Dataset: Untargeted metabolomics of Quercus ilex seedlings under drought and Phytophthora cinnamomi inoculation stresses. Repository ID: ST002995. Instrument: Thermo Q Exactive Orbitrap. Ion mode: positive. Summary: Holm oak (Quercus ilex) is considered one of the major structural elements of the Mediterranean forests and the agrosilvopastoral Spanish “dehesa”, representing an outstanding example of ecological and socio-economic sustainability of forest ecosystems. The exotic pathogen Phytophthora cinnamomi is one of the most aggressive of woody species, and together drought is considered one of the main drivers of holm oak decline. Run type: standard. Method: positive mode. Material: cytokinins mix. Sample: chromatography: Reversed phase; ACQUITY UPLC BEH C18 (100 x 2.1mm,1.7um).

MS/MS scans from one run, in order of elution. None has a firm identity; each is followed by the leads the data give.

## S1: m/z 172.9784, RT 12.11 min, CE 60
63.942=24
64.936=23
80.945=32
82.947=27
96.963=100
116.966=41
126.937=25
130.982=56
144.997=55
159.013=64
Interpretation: Likely inorganic or metal-containing ion. Estimated probability 0.80. The spectrum may be mixed.

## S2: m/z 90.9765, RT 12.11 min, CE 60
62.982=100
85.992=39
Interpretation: Likely inorganic or metal-containing ion. A better scan would help confirm this. Estimated probability 0.78.

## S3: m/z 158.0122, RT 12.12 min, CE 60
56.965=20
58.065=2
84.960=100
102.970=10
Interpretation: Probably not a sample metabolite as such: calcium adduct ion, CaC4H8NO3+. Estimated probability 0.67.

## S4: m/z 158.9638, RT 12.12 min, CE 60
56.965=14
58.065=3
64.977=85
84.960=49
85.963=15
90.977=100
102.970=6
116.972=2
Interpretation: Likely inorganic or metal-containing ion. Estimated probability 0.80.

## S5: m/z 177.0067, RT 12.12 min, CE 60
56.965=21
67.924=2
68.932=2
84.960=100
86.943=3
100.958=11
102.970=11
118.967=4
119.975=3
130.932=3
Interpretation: Likely inorganic or metal-containing ion. Estimated probability 0.80.

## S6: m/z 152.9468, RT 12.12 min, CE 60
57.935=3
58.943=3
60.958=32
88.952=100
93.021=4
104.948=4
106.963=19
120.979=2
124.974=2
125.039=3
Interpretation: Likely inorganic or metal-containing ion. Estimated probability 0.80. The spectrum may be mixed.

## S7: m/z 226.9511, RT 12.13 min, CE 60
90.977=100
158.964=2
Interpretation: Likely inorganic or metal-containing ion. Estimated probability 0.65.

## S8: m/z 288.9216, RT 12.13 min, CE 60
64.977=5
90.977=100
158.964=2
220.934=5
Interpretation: Likely inorganic or metal-containing ion. Estimated probability 0.80.

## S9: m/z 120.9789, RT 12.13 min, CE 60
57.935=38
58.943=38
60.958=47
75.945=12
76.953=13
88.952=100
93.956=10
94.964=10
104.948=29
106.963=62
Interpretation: Likely inorganic or metal-containing ion. Estimated probability 0.80.

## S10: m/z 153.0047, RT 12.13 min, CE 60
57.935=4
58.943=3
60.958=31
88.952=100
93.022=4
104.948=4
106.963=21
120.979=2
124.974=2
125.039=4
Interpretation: Likely inorganic or metal-containing ion. Estimated probability 0.80. The spectrum may be mixed.

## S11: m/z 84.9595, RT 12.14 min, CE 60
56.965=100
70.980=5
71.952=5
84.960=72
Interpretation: Likely inorganic or metal-containing ion. Estimated probability 0.80.

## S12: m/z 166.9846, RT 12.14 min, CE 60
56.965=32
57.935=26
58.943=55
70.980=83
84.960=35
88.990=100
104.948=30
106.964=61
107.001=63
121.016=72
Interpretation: Likely inorganic or metal-containing ion. Estimated probability 0.80. The spectrum may be mixed.

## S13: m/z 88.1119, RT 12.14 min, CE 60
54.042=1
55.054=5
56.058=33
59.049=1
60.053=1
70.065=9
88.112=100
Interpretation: Tentative composition C5H14N+.

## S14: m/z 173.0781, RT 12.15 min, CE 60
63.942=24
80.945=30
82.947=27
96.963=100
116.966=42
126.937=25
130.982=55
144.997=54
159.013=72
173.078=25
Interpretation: Likely inorganic or metal-containing ion. Estimated probability 0.80. The spectrum may be mixed.

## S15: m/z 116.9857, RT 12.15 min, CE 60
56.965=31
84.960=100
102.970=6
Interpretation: Likely inorganic or metal-containing ion. Estimated probability 0.80.
